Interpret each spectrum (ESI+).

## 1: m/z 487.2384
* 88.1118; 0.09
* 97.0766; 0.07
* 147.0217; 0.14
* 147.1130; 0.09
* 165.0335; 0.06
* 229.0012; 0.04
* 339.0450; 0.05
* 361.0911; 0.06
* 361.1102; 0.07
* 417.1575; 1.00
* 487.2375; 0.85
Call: Low-mass fragments fit 147.1130 C6H15N2O2+, 97.0766 C5H9N2+, 88.1118 C5H14N+. Retention 5.2 min.

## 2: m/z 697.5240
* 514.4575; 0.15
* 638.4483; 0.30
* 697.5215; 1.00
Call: Best ion formula, uncertain: C37H75N2NaO6P+. This scan alone may not settle the call. Retention 5.1 min.

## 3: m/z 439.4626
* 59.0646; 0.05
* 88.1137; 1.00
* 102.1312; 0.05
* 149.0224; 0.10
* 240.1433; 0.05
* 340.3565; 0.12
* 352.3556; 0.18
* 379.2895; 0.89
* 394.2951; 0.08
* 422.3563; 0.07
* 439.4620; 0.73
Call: Ion formula C28H59N2O+; adduct and structure open. This scan alone may not settle the call. Retention 5.2 min.

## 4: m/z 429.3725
* 88.1135; 0.05
* 165.0903; 1.00 C10H13O2+
* 205.1243; 0.06
* 429.3714; 0.37 C29H49O2+ (precursor)
Call: Ion formula C29H49O2+; adduct and structure open. This scan alone may not settle the call. Retention 5.2 min.
Structure candidates for C29H48O2 [M+H]+, most likely first: Cc1c(C)c2c(c(C)c1O)CCC(C)(C=CCC(C)CCCC(C)CCCC(C)C)O2 0.23 | not listed 0.77

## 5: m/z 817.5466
* 163.1120; 0.05 C11H15O+
* 179.1060; 0.03 C11H15O2+
* 219.1738; 0.18 C15H23O+
* 364.1861; 0.04 C18H26N3O5+
* 470.2278; 0.08 C25H32N3O6+
* 526.2889; 0.08 C29H40N3O6+
* 576.2682; 0.08 C32H38N3O7+
* 582.3515; 0.03 C33H48N3O6+
* 632.3338; 0.19 C36H46N3O7+
* 688.3922; 0.53
* 744.4534; 0.22
* 800.5238; 0.10 C48H70N3O7+
* 817.5447; 1.00 C48H73N4O7+ (precursor)
Call: Best ion formula, uncertain: C48H73N4O7+. Likely class: Benzene and substituted derivatives. This scan alone may not settle the call. Retention 5.1 min.

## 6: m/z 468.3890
* 89.0609; 0.06
* 133.0841; 0.10
* 177.1106; 0.05
* 195.1237; 0.04 C8H19O5+
* 239.1486; 0.03 C10H23O6+
* 283.1748; 0.61 C12H27O7+
* 408.3627; 0.04
* 427.3403; 0.04
* 451.3659; 0.24
* 451.4503; 0.04
* 468.3882; 1.00 C24H54NO7+ (precursor)
Call: Ion C24H54NO7+, likely [M+NH4]+ of C24H50O7; structure open. This scan alone may not settle the call. Retention 5.1 min.
Structure candidates for C24H50O7 [M+NH4]+, most likely first: Hexaethylene glycol monododecyl ether, CCCCCCCCCCCCOCCOCCOCCOCCOCCOCCO 0.28 | CCCCCCCCCCC(C)OCCOCCOCCOCCOCCOCCO (in silico) 0.06 | not listed 0.66

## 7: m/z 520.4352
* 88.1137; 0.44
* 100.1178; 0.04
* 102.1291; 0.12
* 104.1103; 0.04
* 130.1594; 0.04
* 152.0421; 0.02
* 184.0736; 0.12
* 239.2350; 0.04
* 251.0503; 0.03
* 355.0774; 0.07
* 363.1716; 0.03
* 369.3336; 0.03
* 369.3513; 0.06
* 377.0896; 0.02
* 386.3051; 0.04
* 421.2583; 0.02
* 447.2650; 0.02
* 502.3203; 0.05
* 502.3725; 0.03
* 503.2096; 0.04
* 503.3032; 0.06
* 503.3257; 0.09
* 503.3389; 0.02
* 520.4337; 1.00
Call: Best ion formula, uncertain: C32H58NO4+. Retention 5.1 min.

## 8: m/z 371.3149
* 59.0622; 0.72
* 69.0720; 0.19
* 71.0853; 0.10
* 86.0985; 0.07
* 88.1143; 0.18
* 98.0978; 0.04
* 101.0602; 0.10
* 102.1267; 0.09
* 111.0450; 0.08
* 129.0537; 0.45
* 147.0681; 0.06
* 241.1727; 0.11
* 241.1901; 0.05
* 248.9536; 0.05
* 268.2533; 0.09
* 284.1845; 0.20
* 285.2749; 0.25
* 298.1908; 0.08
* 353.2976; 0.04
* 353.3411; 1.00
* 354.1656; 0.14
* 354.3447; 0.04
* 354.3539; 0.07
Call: Low-mass fragments fit 101.0602 C5H9O2+, 71.0853 C5H11+. Retention 5.1 min.

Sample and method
Organism: Rattus norvegicus
This injection: sex: Male; material: plasma; treatment: untrained control; method: RP LC-QTOF; time: 14 week of age; strain: high capacity runner (HCR)
Data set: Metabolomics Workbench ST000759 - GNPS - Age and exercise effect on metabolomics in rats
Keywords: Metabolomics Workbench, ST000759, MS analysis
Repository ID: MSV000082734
